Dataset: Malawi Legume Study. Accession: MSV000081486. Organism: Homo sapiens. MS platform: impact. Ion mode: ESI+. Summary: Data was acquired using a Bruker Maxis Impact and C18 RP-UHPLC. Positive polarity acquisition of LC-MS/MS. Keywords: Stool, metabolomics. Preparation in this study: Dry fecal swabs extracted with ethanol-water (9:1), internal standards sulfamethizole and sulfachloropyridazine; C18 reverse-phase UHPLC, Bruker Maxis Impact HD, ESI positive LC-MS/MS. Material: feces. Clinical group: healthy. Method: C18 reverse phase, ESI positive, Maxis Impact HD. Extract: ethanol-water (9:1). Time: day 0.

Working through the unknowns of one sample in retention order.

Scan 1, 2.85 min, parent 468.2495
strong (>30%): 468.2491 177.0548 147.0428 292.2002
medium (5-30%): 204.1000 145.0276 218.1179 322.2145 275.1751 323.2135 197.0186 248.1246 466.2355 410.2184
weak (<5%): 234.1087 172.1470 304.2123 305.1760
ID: Tentatively COc1cc(C=CC(=O)NCCCCNCCCNC(=O)C=Cc2ccc(O)cc2)ccc1O or a related isomer (C26H33N3O5, [M+H]+). Estimated probability 0.51.
Peak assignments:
- 147.0428 C7H5N3O+•
- 177.0548 C10H9O3+
- 197.0186 C7H5N2O5+
- 218.1179 C13H16NO2+
- 234.1087 C8H16N3O5+
- 248.1246 C9H18N3O5+
- 275.1751 C16H23N2O2+
- 305.1760 C18H25O4+
- 322.2145 C19H30O4+•
- 323.2135 C21H27N2O+
- 468.2491 C26H34N3O5+ precursor
Ranked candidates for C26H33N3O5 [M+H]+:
- 0.25 COc1cc(C=CC(=O)N(CCCN)CCCCNC(=O)C=Cc2ccc(O)cc2)ccc1O
- 0.11 COc1cc(C=CC(=O)NCCCCN(CCCN)C(=O)C=Cc2ccc(O)cc2)ccc1O
- 0.07 COc1cc(C=CC(=O)NCCCNCCCCNC(=O)C=Cc2ccc(O)cc2)ccc1O
- 0.05 COc1cc(C=CC(=O)NCCCCNCCCNC(=O)C=Cc2ccc(O)cc2)ccc1O
- 0.03 COc1cc(C=CC(=O)N(CCCCNCCCN)C(=O)C=Cc2ccc(O)cc2)ccc1O (in silico)
- 0.49 not listed

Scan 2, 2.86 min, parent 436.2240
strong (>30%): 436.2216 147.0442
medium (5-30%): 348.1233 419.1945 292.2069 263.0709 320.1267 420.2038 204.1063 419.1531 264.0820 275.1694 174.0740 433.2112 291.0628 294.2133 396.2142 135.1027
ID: Best ion formula, uncertain: C25H30N3O4+. A better scan would help confirm this.

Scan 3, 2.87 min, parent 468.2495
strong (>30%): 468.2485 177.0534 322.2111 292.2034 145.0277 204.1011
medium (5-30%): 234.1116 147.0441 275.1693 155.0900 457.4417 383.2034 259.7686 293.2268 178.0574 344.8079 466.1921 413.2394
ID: Tentatively COc1cc(C=CC(=O)NCCCCNCCCNC(=O)C=Cc2ccc(O)cc2)ccc1O or a related isomer (C26H33N3O5, [M+H]+).

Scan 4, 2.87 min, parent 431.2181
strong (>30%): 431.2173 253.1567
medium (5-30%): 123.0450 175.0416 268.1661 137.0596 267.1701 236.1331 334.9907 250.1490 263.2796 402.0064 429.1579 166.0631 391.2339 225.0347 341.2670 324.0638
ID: Best ion formula, uncertain: C23H31N2O6+. A better scan would help confirm this.

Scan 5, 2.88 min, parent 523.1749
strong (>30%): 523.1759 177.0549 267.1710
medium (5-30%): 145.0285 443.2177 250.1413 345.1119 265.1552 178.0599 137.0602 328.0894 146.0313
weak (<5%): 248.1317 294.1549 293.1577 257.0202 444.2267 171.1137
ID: C24H31N2O9S+; most likely C24H30N2O9S as [M+H]+. No structure assigned. A better scan would help confirm this. Estimated probability 0.91.
Peak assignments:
- 137.0602 C8H9O2+
- 145.0285 C9H5O2+
- 171.1137 C8H15N2O2+
- 177.0549 C10H9O3+
- 248.1317 C11H22NO3S+
- 265.1552 C14H21N2O3+
- 267.1710 C14H23N2O3+
- 293.1577 C17H25O2S+
- 294.1549 C12H24NO7+
- 443.2177 C24H31N2O6+ (loss of SO3)
- 523.1759 C24H31N2O9S+ precursor
Ranked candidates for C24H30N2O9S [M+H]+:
- 0.17 COc1cc(CCC(=O)NCCCCNC(=O)C=Cc2ccc(OS(=O)(=O)O)c(OC)c2)ccc1O (in silico)
- 0.83 not listed

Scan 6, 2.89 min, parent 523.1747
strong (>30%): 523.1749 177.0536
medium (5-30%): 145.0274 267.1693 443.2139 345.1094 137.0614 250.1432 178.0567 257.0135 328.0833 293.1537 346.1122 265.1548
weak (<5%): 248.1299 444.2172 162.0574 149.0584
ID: C24H31N2O9S+; most likely C24H30N2O9S as [M+H]+. No structure assigned.

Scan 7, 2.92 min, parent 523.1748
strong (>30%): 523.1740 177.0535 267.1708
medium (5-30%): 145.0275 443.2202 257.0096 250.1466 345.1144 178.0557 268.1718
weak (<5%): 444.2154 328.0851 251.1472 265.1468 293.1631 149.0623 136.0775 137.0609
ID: C24H31N2O9S+; most likely C24H30N2O9S as [M+H]+. No structure assigned.

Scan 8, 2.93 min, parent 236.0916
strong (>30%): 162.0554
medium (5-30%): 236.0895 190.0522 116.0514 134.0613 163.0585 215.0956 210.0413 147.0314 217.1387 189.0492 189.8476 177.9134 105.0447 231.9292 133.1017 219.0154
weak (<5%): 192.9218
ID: C12H14NO4+; most likely C12H13NO4 as [M+H]+. No structure assigned. A better scan would help confirm this. Estimated probability 0.90.
Peak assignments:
- 133.1017 C10H13+
- 162.0554 C9H8NO2+ (loss of C3H6O2)
- 236.0895 C12H14NO4+ precursor
